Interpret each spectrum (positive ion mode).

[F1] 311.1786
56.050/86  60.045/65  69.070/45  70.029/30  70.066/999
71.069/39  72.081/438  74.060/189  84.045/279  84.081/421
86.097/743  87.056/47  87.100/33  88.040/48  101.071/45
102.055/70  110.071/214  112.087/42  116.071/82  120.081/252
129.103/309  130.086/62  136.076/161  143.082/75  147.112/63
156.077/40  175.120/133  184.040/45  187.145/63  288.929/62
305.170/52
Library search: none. Candidate ion formulas, none certain: C16H27N2O2S+, score 0.53. The first would be C16H26N2O2S as [M+H]+. Assuming C16H27N2O2S+: assigned ions: 187.145 C9H19N2O2+, 147.112 C6H15N2O2+, 143.082 C6H11N2O2+, 136.076 C8H10NO+, 130.086 C6H12NO2+, 129.103 C6H13N2O+, 120.081 C8H10N+, 116.071 C5H10NO2+, 102.055 C4H8NO2+, 101.071 C4H9N2O+, 88.040 C3H6NO2+, 87.056 C3H7N2O+, 86.097 C5H12N+, 84.081 C5H10N+, 84.045 C4H6NO+, 74.060 C3H8NO+, 72.081 C4H10N+, 70.066 C4H8N+, 69.070 C5H9+, 60.045 C2H6NO+, 56.050 C3H6N+. Eluted at 1.7 min.

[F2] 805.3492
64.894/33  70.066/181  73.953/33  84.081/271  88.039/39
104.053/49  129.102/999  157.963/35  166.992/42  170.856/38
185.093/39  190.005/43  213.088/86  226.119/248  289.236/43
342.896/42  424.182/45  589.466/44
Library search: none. Formula: undetermined. By mass alone: 129.102 C6H13N2O+, 84.081 C5H10N+, 70.066 C4H8N+. Eluted at 1.4 min.

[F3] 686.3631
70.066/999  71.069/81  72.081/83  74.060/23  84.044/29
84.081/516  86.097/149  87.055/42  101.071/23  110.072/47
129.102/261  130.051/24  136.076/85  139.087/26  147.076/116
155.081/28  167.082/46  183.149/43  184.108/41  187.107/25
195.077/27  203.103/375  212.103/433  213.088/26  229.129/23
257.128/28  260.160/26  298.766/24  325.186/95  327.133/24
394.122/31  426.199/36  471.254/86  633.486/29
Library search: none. Formula: undetermined. By mass alone: 147.076 C5H11N2O3+, 136.076 C8H10NO+, 129.102 C6H13N2O+, 86.097 C5H12N+, 84.081 C5H10N+, 72.081 C4H10N+, 70.066 C4H8N+. Eluted at 1.9 min.

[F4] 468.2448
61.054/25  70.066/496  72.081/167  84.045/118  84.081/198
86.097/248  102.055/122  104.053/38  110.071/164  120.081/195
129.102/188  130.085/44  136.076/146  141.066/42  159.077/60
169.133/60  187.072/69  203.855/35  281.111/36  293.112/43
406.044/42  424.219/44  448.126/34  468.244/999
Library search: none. Candidate ion formulas, none certain: C21H34N5O7+, score 0.14. By mass alone: 159.077 C6H11N2O3+, 141.066 C6H9N2O2+, 136.076 C8H10NO+, 129.102 C6H13N2O+, 120.081 C8H10N+, 110.071 C5H8N3+, 102.055 C4H8NO2+, 86.097 C5H12N+, 84.081 C5H10N+, 84.045 C4H6NO+, 72.081 C4H10N+, 70.066 C4H8N+. Eluted at 1.7 min.

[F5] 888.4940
70.065/622[C4H8N+]  72.081/560[C4H10N+]  84.045/157[C4H6NO+]  84.081/267[C5H10N+]  86.097/999[C5H12N+]
102.055/97[C4H8NO2+]  110.071/119[C5H8N3+]  115.087/85[C5H11N2O+]  129.102/378[C6H13N2O+]  141.102/87[C7H13N2O+]
143.082/95[C6H11N2O2+]  143.118/117[C7H15N2O+]  147.113/125[C6H15N2O2+]  159.077/180[C6H11N2O3+]  159.092/447[C10H11N2+]
171.113/88[C8H15N2O2+]  173.129/151[C8H17N2O2+]  183.113/103[C9H15N2O2+]  183.149/81[C10H19N2O+]  186.124/51[C8H16N3O2+]
187.072/383[C7H11N2O4+]  187.108/91[C8H15N2O3+]  197.129/111[C10H17N2O2+]  198.088/117[C8H12N3O3+]  199.071/51[C8H11N2O4+]
201.124/120[C9H17N2O3+]  204.135/235[C8H18N3O3+]  211.144/93[C11H19N2O2+]  226.119/112[C10H16N3O3+]  227.139/122[C11H19N2O3+]
244.092/200  258.145/101[C11H20N3O4+]  269.124/85  297.154/93  390.214/236
888.491/93[C41H66N11O11+ precursor]
Ion formula probably C41H66N11O11+. Confidence 0.65. Eluted at 2.9 min.

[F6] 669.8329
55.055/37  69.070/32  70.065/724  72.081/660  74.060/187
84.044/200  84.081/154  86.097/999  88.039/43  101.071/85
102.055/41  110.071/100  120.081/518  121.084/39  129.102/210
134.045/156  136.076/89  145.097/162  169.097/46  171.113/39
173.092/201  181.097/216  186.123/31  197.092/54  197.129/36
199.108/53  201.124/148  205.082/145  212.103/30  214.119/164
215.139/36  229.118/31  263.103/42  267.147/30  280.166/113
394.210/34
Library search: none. Formula: undetermined. By mass alone: 173.092 C7H13N2O3+, 145.097 C6H13N2O2+, 120.081 C8H10N+, 110.071 C5H8N3+, 101.071 C4H9N2O+, 86.097 C5H12N+, 84.081 C5H10N+, 84.044 C4H6NO+, 74.060 C3H8NO+, 72.081 C4H10N+, 70.065 C4H8N+. Eluted at 3.9 min.

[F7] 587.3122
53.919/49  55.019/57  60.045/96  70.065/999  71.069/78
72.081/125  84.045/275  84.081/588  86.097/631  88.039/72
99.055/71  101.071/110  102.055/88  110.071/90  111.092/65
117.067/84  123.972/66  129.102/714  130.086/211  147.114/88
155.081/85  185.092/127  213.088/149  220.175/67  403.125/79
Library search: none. Candidate ion formulas, none certain: C35H43N2O6+, score 0.19. By mass alone: 129.102 C6H13N2O+, 111.092 C6H11N2+, 110.071 C5H8N3+, 102.055 C4H8NO2+, 101.071 C4H9N2O+, 99.055 C4H7N2O+, 88.039 C3H6NO2+, 86.097 C5H12N+, 84.081 C5H10N+, 84.045 C4H6NO+, 72.081 C4H10N+, 70.065 C4H8N+, 60.045 C2H6NO+, 55.019 C3H3O+. Eluted at 1.2 min.

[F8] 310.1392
56.050/64[C3H6N+]  60.045/165[C2H6NO+]  69.045/32  70.065/242[C4H8N+]  72.081/199[C4H10N+]
74.060/92[C3H8NO+]  84.045/132[C4H6NO+]  84.081/293[C5H10N+]  86.097/390[C5H12N+]  87.055/183[C3H7N2O+]
88.039/49[C3H6NO2+]  99.055/55[C4H7N2O+]  102.055/43[C4H8NO2+]  110.071/70[C5H8N3+]  116.071/34
117.066/58[C4H9N2O2+]  120.081/823[C8H10N+]  129.102/174[C6H13N2O+]  130.086/104[C6H12NO2+]  136.076/47[C8H10NO+]
143.119/33  144.081/56[C10H10N+]  145.061/42[C5H9N2O3+]  147.113/107[C6H15N2O2+]  162.092/155[C10H12NO+]
166.086/179[C9H12NO2+]  173.129/58[C8H17N2O2+]  175.119/42  187.145/43  207.113/999[C11H15N2O2+]
208.117/44  223.108/71[C11H15N2O3+ (loss of C3H5NO2)]  235.108/121[C12H15N2O3+ (loss of C2H5NO2)]  310.138/46[C14H20N3O5+ precursor]
Likely Ser-Phe-Gly, NC(CO)C(=O)NC(Cc1ccccc1)C(=O)NCC(=O)O or a close isomer (C14H19N3O5, [M+H]+). Likely class: Polypeptides. Confidence 0.71. Eluted at 0.8 min.
Candidates for C14H19N3O5 [M+H]+, with the chance of each: Ser-Phe-Gly, NC(CO)C(=O)NC(Cc1ccccc1)C(=O)NCC(=O)O 71% | something else 29%

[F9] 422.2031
60.045/116[C2H6NO+]  70.066/572[C4H8N+]  72.081/292[C4H10N+]  74.061/49[C3H8NO+]  83.061/53[C4H7N2+]
84.045/278[C4H6NO+]  84.081/255[C5H10N+]  86.097/440[C5H12N+]  87.055/39  88.040/44[C3H6NO2+]
101.071/167[C4H9N2O+]  102.055/136[C4H8NO2+]  104.053/56  110.071/128[C5H8N3+]  116.071/33
120.081/999[C8H10N+]  129.066/116[C5H9N2O2+]  129.102/300[C6H13N2O+]  130.050/31  136.076/93[C8H10NO+]
147.077/56[C5H11N2O3+]  155.082/32  159.092/42[C10H11N2+]  166.086/280[C9H12NO2+]  173.129/38
175.120/40  186.088/90[C7H12N3O3+]  195.076/31  203.075/30  212.103/142[C9H14N3O3+]
213.087/39  240.097/31  241.080/36  275.102/34  276.134/114[C14H18N3O3+]
377.079/30
Likely formula C19H27N5O6 ([M+H]+, ion C19H28N5O6+). Likely class: Polypeptides. This scan alone may not settle the call. Confidence 0.89. Eluted at 1.4 min.

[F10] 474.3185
70.065/36[C4H8N+]  72.081/28[C4H10N+]  84.081/20[C5H10N+]  86.097/133[C5H12N+]  110.071/41
132.011/26  156.076/21  299.138/140  300.148/36  474.319/999[C26H45NNaO5+ precursor]
Likely formula C26H45NO5 ([M+Na]+, ion C26H45NNaO5+). Likely class: Steroids and steroid derivatives. Another ion of the same compound would help confirm this. Confidence 0.91. Eluted at 4.1 min.

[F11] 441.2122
60.045/21  70.065/784[C4H8N+]  72.081/149[C4H10N+]  84.045/81[C4H6NO+]  84.081/200[C5H10N+]
86.097/218[C5H12N+]  88.087/20  101.071/29  102.055/22  110.071/177[C5H8N3+]
115.087/21  116.071/61[C5H10NO2+]  120.081/336[C8H10N+]  129.102/171[C6H13N2O+]  141.103/29
146.060/161[C9H8NO+]  155.081/21  166.086/757[C9H12NO2+]  167.090/34  169.098/26
169.133/31  183.150/59[C10H19N2O+]  187.108/80[C8H15N2O3+]  188.071/999[C11H10NO2+]  189.074/33
191.118/82[C11H15N2O+]  205.097/256[C11H13N2O2+]  215.139/146[C10H19N2O3+]  226.119/22  231.098/31
237.123/481[C12H17N2O3+]  328.074/23  328.152/56
Likely formula C23H28N4O5 ([M+H]+, ion C23H29N4O5+). Confidence 0.73. Eluted at 0.9 min.

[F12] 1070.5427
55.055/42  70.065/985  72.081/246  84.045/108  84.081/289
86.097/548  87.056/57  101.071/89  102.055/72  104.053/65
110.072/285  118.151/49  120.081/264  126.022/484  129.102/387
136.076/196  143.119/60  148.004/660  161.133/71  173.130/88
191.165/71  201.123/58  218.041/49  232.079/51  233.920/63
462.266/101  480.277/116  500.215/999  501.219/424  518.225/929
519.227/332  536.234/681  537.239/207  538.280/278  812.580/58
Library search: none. Formula: undetermined. By mass alone: 161.133 C12H17+, 143.119 C7H15N2O+, 136.076 C8H10NO+, 129.102 C6H13N2O+, 120.081 C8H10N+, 110.072 C5H8N3+, 102.055 C4H8NO2+, 101.071 C4H9N2O+, 87.056 C3H7N2O+, 86.097 C5H12N+, 84.081 C5H10N+, 84.045 C4H6NO+, 72.081 C4H10N+, 70.065 C4H8N+. Eluted at 3.8 min.

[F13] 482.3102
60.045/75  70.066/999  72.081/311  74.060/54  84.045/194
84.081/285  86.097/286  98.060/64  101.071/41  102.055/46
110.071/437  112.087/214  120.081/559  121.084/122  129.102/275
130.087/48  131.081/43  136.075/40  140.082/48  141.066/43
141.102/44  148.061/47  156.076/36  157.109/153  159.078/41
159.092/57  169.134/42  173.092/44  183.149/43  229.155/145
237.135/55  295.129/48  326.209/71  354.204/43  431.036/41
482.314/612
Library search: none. Formula: undetermined. By mass alone: 159.092 C10H11N2+, 120.081 C8H10N+, 112.087 C5H10N3+, 110.071 C5H8N3+, 98.060 C5H8NO+, 86.097 C5H12N+, 84.081 C5H10N+, 84.045 C4H6NO+, 74.060 C3H8NO+, 72.081 C4H10N+, 70.066 C4H8N+, 60.045 C2H6NO+. Eluted at 1.1 min.

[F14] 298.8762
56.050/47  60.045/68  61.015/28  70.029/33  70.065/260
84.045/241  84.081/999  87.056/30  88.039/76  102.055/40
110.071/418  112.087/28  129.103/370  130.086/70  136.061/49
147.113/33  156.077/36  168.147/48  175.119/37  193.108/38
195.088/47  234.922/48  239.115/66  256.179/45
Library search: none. Formula: undetermined. By mass alone: 88.039 C3H6NO2+, 84.081 C5H10N+, 84.045 C4H6NO+, 70.065 C4H8N+, 60.045 C2H6NO+. Eluted at 0.2 min.

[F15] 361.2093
56.050/86[C3H6N+]  60.045/333[C2H6NO+]  70.065/609[C4H8N+]  72.081/789[C4H10N+]  73.084/29
74.061/36  84.045/193[C4H6NO+]  84.081/246[C5H10N+]  86.097/516[C5H12N+]  87.100/29
88.039/34  102.055/94[C4H8NO2+]  104.053/42  110.071/177[C5H8N3+]  115.087/39
118.086/312[C5H12NO2+]  120.081/138[C8H10N+]  129.102/999[C6H13N2O+]  130.087/105[C6H12NO2+]  136.076/46[C8H10NO+]
143.118/42[C7H15N2O+]  147.113/33  155.081/29  157.097/259[C7H13N2O2+]  159.113/400[C7H15N2O2+]
169.097/31  175.119/99[C6H15N4O2+]  185.091/33  187.108/215[C8H15N2O3+]  189.087/44[C7H13N2O4+]
199.108/33  205.119/878[C8H17N2O4+]  226.121/43  244.130/119[C10H18N3O4+]  343.199/90[C15H27N4O5+ (loss of H2O)]
356.070/30
Likely formula C15H28N4O6 ([M+H]+, ion C15H29N4O6+). Confidence 0.80. Eluted at 1.5 min.
Candidates for C15H28N4O6 [M+H]+, with the chance of each: CC(C)C(NC(=O)C(CO)NC(=O)C(NC(=O)CN)C(C)C)C(=O)O (in silico) 17% | something else 83%

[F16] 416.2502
70.066/819[C4H8N+]  72.081/686[C4H10N+]  74.060/124[C3H8NO+]  84.044/164[C4H6NO+]  84.081/299[C5H10N+]
86.097/999[C5H12N+]  87.056/67[C3H7N2O+]  88.039/42[C3H6NO2+]  101.071/79[C4H9N2O+]  102.055/110[C4H8NO2+]
110.072/126[C5H8N3+]  116.071/127[C5H10NO2+]  120.081/124[C8H10N+]  129.102/383[C6H13N2O+]  130.087/101[C6H12NO2+]
136.076/65[C8H10NO+]  141.103/75[C7H13N2O+]  143.118/104[C7H15N2O+]  147.113/79[C6H15N2O2+]  169.098/84[C8H13N2O2+]
169.134/39  171.113/71[C8H15N2O2+]  175.119/42[C6H15N4O2+]  183.113/98[C9H15N2O2+]  186.124/186[C8H16N3O2+]
187.107/175[C8H15N2O3+]  189.124/43[C8H17N2O3+]  197.129/70[C10H17N2O2+]  199.108/40[C9H15N2O3+]  201.123/100[C9H17N2O3+]
211.109/70[C10H15N2O3+]  214.118/124[C9H16N3O3+]  228.136/154  229.119/122[C10H17N2O4+]  229.155/174[C11H21N2O3+]
243.135/38
Ion formula probably C18H34N5O6+. Confidence 0.74. Eluted at 1.8 min.
